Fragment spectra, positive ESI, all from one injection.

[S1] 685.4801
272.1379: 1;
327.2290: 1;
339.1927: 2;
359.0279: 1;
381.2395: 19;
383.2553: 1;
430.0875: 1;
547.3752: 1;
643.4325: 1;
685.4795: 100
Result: Ranked ion formulas (unconfirmed): C38H70O8P+ (87% of fragment height). The first would be C38H69O8P as [M+H]+. Under C38H70O8P+: peaks explained: 643.4325 C35H64O8P+, 383.2553 C18H40O6P+, 381.2395 C18H38O6P+, 339.1927 C15H32O6P+. It comes off at 18.8 min.

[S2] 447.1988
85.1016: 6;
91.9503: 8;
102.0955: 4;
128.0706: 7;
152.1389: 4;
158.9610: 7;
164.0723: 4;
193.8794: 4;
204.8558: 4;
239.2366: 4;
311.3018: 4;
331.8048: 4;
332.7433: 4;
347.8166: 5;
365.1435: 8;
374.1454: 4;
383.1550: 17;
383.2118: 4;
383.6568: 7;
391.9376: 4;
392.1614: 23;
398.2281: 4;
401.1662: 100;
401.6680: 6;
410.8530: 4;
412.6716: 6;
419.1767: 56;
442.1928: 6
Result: By mass alone: 128.0706 C6H10NO2+, 85.1016 C6H13+. It comes off at 19.6 min.

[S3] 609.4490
327.1926: 1 = C19H28NaO3+;
327.2292: 1 = C20H32NaO2+;
329.2084: 5 = C19H30NaO3+;
355.2240: 8 = C21H32NaO3+;
381.2396: 1 = C23H34NaO3+;
497.3598: 1 = C30H50NaO4+;
567.4016: 1 = C34H56NaO5+ loss of C3H6;
591.2603: 1;
609.4485: 100 = C37H62NaO5+ (precursor)
Result: Ion C37H62NaO5+, likely [M+Na]+ of C37H62O5; structure open. Likely class: Glycerolipids. Confidence 0.86. It comes off at 18.8 min.

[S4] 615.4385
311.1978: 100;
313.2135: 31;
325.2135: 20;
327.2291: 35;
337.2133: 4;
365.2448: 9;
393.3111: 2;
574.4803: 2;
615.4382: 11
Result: Ranked ion formulas (unconfirmed): C34H64O7P+ (88% of fragment height); C39H60NaO4+ (88% of fragment height). The first would be C34H63O7P as [M+H]+. Under C34H64O7P+: fragment formulas: 365.2448 C18H38O5P+, 327.2291 C15H36O5P+, 325.2135 C15H34O5P+, 313.2135 C14H34O5P+, 311.1978 C14H32O5P+. It comes off at 18.7 min.

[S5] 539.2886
81.0340: 6 = C5H5O+;
81.0704: 16 = C6H9+;
83.0860: 17 = C6H11+;
85.0289: 8 = C4H5O2+;
85.1016: 7 = C6H13+;
95.0859: 25 = C7H11+;
97.1015: 13 = C7H13+;
99.0444: 4 = C5H7O2+;
103.0392: 5 = C4H7O3+;
109.0286: 16 = C6H5O2+;
109.1014: 19 = C8H13+;
111.0442: 13 = C6H7O2+;
111.1170: 6 = C8H15+;
123.1168: 14 = C9H15+;
125.1325: 6 = C9H17+;
127.0389: 15 = C6H7O3+;
132.9953: 5 = C4H5O3S+;
137.1323: 9 = C10H17+;
151.1479: 5 = C11H19+;
191.0006: 35 = C6H7O5S+;
209.0111: 8 = C6H9O6S+;
221.2260: 8 = C16H29+;
239.2365: 85 = C16H31O+;
257.2470: 17 = C16H33O2+;
265.0372: 9 = C9H13O7S+;
313.2731: 62 = C19H37O3+;
355.2837: 5 = C21H39O4+;
539.2878: 100 = C25H47O10S+ (precursor)
Result: Ion formula probably C25H47O10S+. Confidence 0.51. It comes off at 19.2 min.

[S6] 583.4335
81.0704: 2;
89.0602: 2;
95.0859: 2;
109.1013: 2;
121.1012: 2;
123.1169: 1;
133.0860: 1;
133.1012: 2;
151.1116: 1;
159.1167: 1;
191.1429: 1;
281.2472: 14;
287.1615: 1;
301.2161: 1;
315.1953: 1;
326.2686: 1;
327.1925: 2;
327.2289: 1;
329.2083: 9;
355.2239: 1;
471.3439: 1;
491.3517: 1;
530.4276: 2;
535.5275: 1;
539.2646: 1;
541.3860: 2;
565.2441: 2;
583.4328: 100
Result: Ranked ion formulas (unconfirmed): C30H64O8P+ (82% of fragment height). Mass differences fit C3H6 to 541.3860. By mass alone: 159.1167 C12H15+, 151.1116 C10H15O+, 133.1012 C10H13+, 133.0860 C6H13O3+, 123.1169 C9H15+, 121.1012 C9H13+, 109.1013 C8H13+, 95.0859 C7H11+, 89.0602 C4H9O2+. It comes off at 18.8 min.

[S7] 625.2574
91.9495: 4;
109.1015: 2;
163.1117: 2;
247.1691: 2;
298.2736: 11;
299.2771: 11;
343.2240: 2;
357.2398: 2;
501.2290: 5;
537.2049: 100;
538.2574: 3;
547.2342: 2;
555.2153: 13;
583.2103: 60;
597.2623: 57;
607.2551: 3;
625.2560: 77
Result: Mass differences fit CO to 597.2623, C3H6 to 583.2103. It comes off at 18.9 min.

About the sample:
Source: Cyanobacteria
MS platform: Q Exactive
Preparation in this study: Crude extract, SPE fractions and purified compound analysed by UHR-MS/MS on a Q Exactive at 140k resolution.
Method: Q Exactive, 140k resolution
Dataset: MS/MS screening of Rivulariapeptolide Extracts
Repository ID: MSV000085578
